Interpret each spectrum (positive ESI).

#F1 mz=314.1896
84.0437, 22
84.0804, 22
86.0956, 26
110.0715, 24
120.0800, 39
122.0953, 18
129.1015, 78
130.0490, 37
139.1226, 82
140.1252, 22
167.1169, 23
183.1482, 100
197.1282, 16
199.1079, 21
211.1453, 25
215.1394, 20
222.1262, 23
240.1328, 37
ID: Low-mass fragments fit 86.0956 C5H12N+, 84.0804 C5H10N+. Candidate ion formulas, none certain: C15H28N3O2S+ 0.11. RT = 174 s

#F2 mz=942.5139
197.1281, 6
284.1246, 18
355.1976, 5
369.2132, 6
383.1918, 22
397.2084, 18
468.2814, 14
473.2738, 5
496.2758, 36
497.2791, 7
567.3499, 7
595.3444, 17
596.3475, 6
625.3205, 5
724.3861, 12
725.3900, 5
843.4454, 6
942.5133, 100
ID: Ion C42H72N9O15+, likely [M+H]+ of C42H71N9O15; structure open. (p = 0.77). RT = 220 s.
Peak assignments: 843.4454: C37H63N8O14+ loss of C5H9NO; 942.5133: C42H72N9O15+ precursor

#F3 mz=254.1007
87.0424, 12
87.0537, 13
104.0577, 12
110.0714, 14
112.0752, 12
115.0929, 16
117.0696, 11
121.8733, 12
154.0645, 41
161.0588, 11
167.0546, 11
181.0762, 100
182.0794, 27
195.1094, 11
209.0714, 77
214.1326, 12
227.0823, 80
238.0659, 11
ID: Low-mass fragments fit 87.0537 C3H7N2O+, 87.0424 C4H7O2+. RT = 285 s

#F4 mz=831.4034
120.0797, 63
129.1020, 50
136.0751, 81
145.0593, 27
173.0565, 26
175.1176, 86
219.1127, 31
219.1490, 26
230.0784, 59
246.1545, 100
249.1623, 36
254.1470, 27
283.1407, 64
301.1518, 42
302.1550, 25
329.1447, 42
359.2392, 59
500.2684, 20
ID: Low-mass fragments fit 145.0593 C5H9N2O3+. RT = 366 s

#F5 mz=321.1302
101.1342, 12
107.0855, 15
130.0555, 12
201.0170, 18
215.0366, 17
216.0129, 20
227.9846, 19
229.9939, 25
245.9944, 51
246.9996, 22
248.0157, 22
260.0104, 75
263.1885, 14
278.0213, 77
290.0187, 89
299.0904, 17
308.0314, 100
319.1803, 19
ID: Low-mass fragments fit 101.1342 C7H17+. RT = 358 s

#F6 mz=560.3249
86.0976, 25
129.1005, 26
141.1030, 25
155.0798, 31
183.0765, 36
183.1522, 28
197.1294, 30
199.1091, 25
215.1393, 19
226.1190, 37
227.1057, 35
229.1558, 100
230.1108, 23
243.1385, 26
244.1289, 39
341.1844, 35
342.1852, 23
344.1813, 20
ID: Low-mass fragments fit 86.0976 C5H12N+. RT = 250 s

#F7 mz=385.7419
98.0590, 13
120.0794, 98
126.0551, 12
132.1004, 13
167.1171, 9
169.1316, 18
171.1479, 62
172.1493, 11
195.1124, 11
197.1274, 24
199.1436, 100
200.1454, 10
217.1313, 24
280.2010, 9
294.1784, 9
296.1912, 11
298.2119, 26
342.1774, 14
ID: No confident match or formula. RT = 258 s

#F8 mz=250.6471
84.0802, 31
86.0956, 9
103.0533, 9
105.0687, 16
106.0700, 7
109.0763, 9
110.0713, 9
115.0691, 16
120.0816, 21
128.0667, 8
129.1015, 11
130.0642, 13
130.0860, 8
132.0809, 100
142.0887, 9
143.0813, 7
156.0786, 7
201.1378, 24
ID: No confident match or formula. RT = 172 s

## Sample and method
Source given for the study: environmental samples
Instrument: maXis
Preparation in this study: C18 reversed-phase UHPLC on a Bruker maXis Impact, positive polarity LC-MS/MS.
Material: bacterial isolate
Setting: cave
Title: Cave Bacteria Metabolic Profiling
Keywords: Cave Bacteria
